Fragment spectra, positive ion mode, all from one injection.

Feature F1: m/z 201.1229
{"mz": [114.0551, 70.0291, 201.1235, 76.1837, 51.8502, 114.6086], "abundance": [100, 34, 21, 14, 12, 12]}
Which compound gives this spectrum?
Peaks explained: 114.0551 C5H8NO2+, 70.0291 C3H4NO+. Likely dimorpholin-4-ylmethanone, O=C(N1CCOCC1)N1CCOCC1 (C9H16N2O3, [M+H]+). Likely class: Oxazinanes. (p = 0.72). Retention 200 s. Collision energy 40.
Ranked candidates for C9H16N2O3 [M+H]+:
- dimorpholin-4-ylmethanone, O=C(N1CCOCC1)N1CCOCC1 72%
- not listed 28%

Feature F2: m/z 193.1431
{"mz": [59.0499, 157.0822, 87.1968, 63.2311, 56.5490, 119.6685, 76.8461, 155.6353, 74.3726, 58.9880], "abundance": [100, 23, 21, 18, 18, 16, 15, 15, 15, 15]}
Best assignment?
Ion formula probably C9H21O4+. Some main peaks are unassigned, so the spectrum may be mixed. Retention 195 s. Collision energy 40.

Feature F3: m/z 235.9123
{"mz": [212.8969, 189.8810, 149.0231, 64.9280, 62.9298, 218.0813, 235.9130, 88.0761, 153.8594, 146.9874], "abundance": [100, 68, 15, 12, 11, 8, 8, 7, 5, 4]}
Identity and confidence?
Likely inorganic or metal-containing ion. (p = 0.80). Retention 254 s. Collision energy 40.

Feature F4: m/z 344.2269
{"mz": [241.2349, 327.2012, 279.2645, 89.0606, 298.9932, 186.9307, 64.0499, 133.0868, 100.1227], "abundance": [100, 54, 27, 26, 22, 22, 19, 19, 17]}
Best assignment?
Neutral losses: NH3 to 327.2012. Assigned ions: 133.0868 C6H13O3+, 89.0606 C4H9O2+. Ion formula probably C14H34NO8+. Some main peaks are unassigned, so the spectrum may be mixed. Retention 199 s. Collision energy 40.

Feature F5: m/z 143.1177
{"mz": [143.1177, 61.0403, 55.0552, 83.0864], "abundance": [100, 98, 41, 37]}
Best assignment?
Fragment formulas: 83.0864 C6H11+, 55.0552 C4H7+. Likely formula C7H14N2O ([M+H]+, ion C7H15N2O+). (p = 0.89). Retention 219 s. Collision energy 40.
Ranked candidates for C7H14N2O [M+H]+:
- cyclohexylurea, NC(=O)NC1CCCCC1 23%
- N-cyclohexyl-N-methylnitrous amide, CN(N=O)C1CCCCC1 5%
- N-(cyclohexylamino)formamide, O=CNNC1CCCCC1 3%
- not listed 69%

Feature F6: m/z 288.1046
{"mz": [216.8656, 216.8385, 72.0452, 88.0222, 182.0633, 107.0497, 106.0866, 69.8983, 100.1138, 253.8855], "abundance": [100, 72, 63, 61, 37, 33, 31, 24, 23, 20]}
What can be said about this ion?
Ion formula probably C16H18NO2S+. This scan alone may not settle the call. Some main peaks are unassigned, so the spectrum may be mixed. Retention 174 s. Collision energy 40.

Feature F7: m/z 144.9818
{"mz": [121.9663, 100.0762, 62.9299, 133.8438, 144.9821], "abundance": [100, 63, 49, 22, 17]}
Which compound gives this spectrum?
Likely inorganic or metal-containing ion. (p = 0.65). Retention 246 s. Collision energy 40.

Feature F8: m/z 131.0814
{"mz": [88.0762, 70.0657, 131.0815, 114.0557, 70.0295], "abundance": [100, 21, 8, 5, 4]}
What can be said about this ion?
Neutral losses: HNCO to 88.0762. Fragment formulas: 114.0557 C5H8NO2+, 88.0762 C4H10NO+, 70.0657 C4H8N+, 70.0295 C3H4NO+. Likely morpholine-4-carboxamide, NC(=O)N1CCOCC1 (C5H10N2O2, [M+H]+). (p = 0.72). Retention 256 s. Collision energy 40.
Ranked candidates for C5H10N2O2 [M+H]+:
- morpholine-4-carboxamide, NC(=O)N1CCOCC1 72%
- not listed 28%

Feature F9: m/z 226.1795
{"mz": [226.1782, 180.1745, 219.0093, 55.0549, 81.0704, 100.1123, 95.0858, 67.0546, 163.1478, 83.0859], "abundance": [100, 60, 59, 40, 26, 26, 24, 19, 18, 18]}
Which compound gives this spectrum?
Neutral losses: CH2O2 to 180.1745. Retention 191 s. Collision energy 40.

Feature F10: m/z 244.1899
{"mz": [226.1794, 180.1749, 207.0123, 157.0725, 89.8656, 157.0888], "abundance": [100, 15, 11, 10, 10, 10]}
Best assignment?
Neutral losses: CH2O2 + H2O to 180.1749. Ion formula probably C13H26NO3+. Retention 189 s. Collision energy 40.

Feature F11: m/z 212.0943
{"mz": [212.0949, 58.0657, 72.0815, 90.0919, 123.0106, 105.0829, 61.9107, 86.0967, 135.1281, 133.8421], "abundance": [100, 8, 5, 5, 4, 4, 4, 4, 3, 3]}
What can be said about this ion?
Ion formula probably C7H18NO4S+. Likely class: Organic sulfonic acids and derivatives. (p = 0.70). Retention 246 s. Collision energy 40.
Ranked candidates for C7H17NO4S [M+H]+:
- C[N+](C)(CCO)CCCS(=O)(=O)[O-] 32%
- not listed 68%

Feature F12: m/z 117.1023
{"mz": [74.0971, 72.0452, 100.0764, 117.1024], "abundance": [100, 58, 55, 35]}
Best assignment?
Neutral losses: NH3 to 100.0764, HNCO to 74.0971, C2H7N to 72.0452. Fragment formulas: 100.0764 C5H10NO+, 74.0971 C4H12N+, 72.0452 C3H6NO+. Likely 1,1-diethylurea, CCN(CC)C(N)=O (C5H12N2O, [M+H]+). (p = 0.75). Retention 215 s. Collision energy 40.
Ranked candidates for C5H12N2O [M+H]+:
- 1,1-diethylurea, CCN(CC)C(N)=O 75%
- not listed 25%

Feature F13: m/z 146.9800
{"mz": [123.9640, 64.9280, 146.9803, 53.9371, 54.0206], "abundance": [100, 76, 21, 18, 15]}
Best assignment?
Likely inorganic or metal-containing ion. (p = 0.65). Retention 247 s. Collision energy 40.

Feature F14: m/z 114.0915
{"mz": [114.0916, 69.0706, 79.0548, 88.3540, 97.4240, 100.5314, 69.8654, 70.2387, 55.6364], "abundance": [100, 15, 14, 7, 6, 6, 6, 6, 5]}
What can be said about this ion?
Neutral losses: H2O + NH3 to 79.0548, CH3NO to 69.0706. Peaks explained: 79.0548 C6H7+, 69.0706 C5H9+. Composition C6H12NO+; not identified further. Retention 215 s. Collision energy 40.

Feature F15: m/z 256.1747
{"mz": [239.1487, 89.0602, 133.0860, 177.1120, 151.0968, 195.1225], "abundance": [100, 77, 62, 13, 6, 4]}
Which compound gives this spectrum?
Neutral losses: NH3 to 239.1487. Peaks explained: 177.1120 C8H17O4+, 151.0968 C6H15O4+, 133.0860 C6H13O3+, 89.0602 C4H9O2+. Composition C10H26NO6+; not identified further. (p = 1.00). Retention 202 s. Collision energy 40.

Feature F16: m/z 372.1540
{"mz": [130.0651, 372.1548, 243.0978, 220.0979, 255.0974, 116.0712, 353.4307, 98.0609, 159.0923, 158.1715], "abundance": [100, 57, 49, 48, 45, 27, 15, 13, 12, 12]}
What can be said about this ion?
Tentative formulas, best first: C19H22N3O5+ 0.30. Retention 204 s. Collision energy 40.

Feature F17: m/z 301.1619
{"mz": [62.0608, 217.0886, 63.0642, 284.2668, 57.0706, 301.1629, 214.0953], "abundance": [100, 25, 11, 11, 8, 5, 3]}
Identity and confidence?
Ion formula probably C18H22NO3+. What was isolated is the M+1 isotope of that ion. (p = 0.76). Retention 177 s. Collision energy 40.

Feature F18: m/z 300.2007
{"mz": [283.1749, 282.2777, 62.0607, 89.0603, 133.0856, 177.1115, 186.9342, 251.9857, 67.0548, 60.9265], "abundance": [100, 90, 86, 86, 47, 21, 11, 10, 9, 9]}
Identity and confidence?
Neutral losses: NH3 to 283.1749. Composition C12H30NO7+; not identified further. Another ion of the same compound would help confirm this. Retention 199 s. Collision energy 40.

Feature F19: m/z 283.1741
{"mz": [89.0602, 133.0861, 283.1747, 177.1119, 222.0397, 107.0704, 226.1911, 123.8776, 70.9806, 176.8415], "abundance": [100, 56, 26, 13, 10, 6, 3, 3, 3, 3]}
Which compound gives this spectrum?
Peaks explained: 177.1119 C8H17O4+, 133.0861 C6H13O3+, 107.0704 C4H11O3+, 89.0602 C4H9O2+. Likely Hexaethylene glycol, OCCOCCOCCOCCOCCOCCO (C12H26O7, [M+H]+). (p = 0.82). Retention 202 s. Collision energy 40.
Ranked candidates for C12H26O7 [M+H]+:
- Hexaethylene glycol, OCCOCCOCCOCCOCCOCCO 82%
- not listed 18%

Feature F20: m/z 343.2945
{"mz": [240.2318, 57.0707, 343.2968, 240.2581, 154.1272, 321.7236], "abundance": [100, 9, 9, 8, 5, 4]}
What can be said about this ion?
Composition C19H39N2O3+; not identified further. This scan alone may not settle the call. Retention 195 s. Collision energy 40.

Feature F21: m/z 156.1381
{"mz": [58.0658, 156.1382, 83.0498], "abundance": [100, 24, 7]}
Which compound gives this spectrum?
Likely Triacetonamine, CC1(C)CC(=O)CC(C)(C)N1 (C9H17NO, [M+H]+). (p = 0.86). Retention 200 s. Collision energy 40.
Ranked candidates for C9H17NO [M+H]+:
- Triacetonamine, CC1(C)CC(=O)CC(C)(C)N1 86%
- not listed 14%

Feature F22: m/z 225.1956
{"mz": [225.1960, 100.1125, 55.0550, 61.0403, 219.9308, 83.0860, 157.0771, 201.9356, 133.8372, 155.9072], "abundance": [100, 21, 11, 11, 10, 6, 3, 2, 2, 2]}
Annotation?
Fragments: 100.1125 C6H14N+, 55.0550 C4H7+. Likely Dicyclohexylurea, O=C(NC1CCCCC1)NC1CCCCC1 (C13H24N2O, [M+H]+). Likely class: Organic carbonic acids and derivatives. (p = 0.79). Retention 181 s. Collision energy 40.
Ranked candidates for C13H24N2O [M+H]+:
- Dicyclohexylurea, O=C(NC1CCCCC1)NC1CCCCC1 79%
- not listed 21%

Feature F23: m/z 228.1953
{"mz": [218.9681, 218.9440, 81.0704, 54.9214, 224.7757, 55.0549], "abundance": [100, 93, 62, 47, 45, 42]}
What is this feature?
Fragment formulas: 81.0704 C6H9+, 55.0549 C4H7+. Composition C13H26NO2+; not identified further. Some main peaks are unassigned, so the spectrum may be mixed. Retention 173 s. Collision energy 40.

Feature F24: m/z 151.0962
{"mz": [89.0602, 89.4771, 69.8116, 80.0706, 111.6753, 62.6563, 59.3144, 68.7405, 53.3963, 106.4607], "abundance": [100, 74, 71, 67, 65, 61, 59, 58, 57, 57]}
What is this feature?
Composition C6H15O4+; not identified further. This scan alone may not settle the call. Some main peaks are unassigned, so the spectrum may be mixed. Retention 227 s. Collision energy 40.

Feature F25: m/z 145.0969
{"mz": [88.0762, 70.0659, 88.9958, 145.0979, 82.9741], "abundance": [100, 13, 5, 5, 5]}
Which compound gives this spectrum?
Likely formula C6H12N2O2 ([M+H]+, ion C6H13N2O2+). (p = 0.76) The spectrum may be mixed. Retention 217 s. Collision energy 40.
Ranked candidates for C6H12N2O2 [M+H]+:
- 2-amino-1-morpholin-4-ylethanone, NCC(=O)N1CCOCC1 33%
- not listed 67%

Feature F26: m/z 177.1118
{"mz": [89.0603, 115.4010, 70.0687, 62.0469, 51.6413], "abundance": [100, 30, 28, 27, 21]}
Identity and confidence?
Composition C8H17O4+; not identified further. Some main peaks are unassigned, so the spectrum may be mixed. Retention 205 s. Collision energy 40.

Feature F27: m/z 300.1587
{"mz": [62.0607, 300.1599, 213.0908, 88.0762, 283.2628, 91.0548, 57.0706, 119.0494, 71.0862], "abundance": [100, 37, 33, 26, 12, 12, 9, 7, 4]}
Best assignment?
Peaks explained: 119.0494 C8H7O+, 91.0548 C7H7+, 88.0762 C4H10NO+, 62.0607 C2H8NO+, 57.0706 C4H9+. Ion formula probably C18H22NO3+. (p = 0.77). Retention 177 s. Collision energy 40.

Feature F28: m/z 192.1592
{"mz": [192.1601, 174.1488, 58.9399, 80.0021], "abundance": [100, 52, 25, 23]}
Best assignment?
Neutral losses: H2O to 174.1488. Likely formula C9H21NO3 ([M+H]+, ion C9H22NO3+). (p = 0.72). Retention 212 s. Collision energy 40.
Ranked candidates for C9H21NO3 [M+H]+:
- Triisopropanolamine, CC(O)CN(CC(C)O)CC(C)O 44%
- not listed 56%

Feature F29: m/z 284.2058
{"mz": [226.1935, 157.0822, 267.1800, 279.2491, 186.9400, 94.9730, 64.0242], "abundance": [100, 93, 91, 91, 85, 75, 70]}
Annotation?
Neutral losses: NH3 to 267.1800. Ion formula probably C12H30NO6+. Another ion of the same compound would help confirm this. Retention 187 s. Collision energy 40.

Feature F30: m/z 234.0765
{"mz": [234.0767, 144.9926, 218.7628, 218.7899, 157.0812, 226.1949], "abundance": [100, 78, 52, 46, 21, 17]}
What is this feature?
Ion formula probably C7H17NNaO4S+. This scan alone may not settle the call. Retention 208 s. Collision energy 40.

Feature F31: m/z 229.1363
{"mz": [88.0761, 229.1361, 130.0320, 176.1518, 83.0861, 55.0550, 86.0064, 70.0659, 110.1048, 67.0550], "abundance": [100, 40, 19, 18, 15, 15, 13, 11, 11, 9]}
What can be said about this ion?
Peaks explained: 130.0320 C5H8NOS+, 88.0761 C4H10NO+, 83.0861 C6H11+, 55.0550 C4H7+. Tentatively N-cyclohexylmorpholine-4-carbothioamide, S=C(NC1CCCCC1)N1CCOCC1 (C11H20N2OS, [M+H]+). Likely class: Oxazinanes. (p = 0.66). Retention 184 s. Collision energy 40.
Ranked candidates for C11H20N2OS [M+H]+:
- N-cyclohexylmorpholine-4-carbothioamide, S=C(NC1CCCCC1)N1CCOCC1 66%
- not listed 34%

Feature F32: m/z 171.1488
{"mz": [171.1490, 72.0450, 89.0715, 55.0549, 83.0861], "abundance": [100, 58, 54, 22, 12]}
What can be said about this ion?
Likely formula C9H18N2O ([M+H]+, ion C9H19N2O+). (p = 0.90). Retention 184 s. Collision energy 40.
Ranked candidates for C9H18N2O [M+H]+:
- 3-Cyclohexyl-1,1-dimethylurea, CN(C)C(=O)NC1CCCCC1 16%
- not listed 84%

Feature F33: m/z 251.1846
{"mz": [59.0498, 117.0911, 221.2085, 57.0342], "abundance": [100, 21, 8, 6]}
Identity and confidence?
Main product ions: 117.0911 C6H13O2+, 59.0498 C3H7O+, 57.0342 C3H5O+. Tentatively Tetrapropylene glycol, CC(O)COC(C)COC(C)COC(C)CO (C12H26O5, [M+H]+). (p = 0.53). Retention 184 s. Collision energy 40.
Ranked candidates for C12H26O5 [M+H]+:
- Tetrapropylene glycol, CC(O)COC(C)COC(C)COC(C)CO 53%
- CC(O)COCC(C)OC(C)COCC(C)O 7%
- 1-[2-[2-(2-hydroxypropoxy)propoxy]propoxy]propan-2-ol, CC(O)COCC(C)OCC(C)OCC(C)O 6%
- 3-[3-[3-(3-hydroxypropoxy)propoxy]propoxy]propan-1-ol, OCCCOCCCOCCCOCCCO 4%
- not listed 30%

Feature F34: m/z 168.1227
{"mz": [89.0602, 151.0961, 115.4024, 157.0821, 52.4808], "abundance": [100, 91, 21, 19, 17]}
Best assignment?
Neutral losses: NH3 to 151.0961. Composition C6H18NO4+; not identified further. This scan alone may not settle the call. (p = 0.98). Retention 229 s. Collision energy 40.
Ranked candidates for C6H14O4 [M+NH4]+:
- Triethylene glycol, OCCOCCOCCO 19%
- not listed 81%

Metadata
Mass spectrometer: Thermo Q Exactive Orbitrap
Sample: material: DMEM with 10% fetal bovine serum; run type: medium control; group: VEH; chromatography: HILIC; SeQuant ZIC-pHILIC 5um polymer, 150x2.1mm
Study: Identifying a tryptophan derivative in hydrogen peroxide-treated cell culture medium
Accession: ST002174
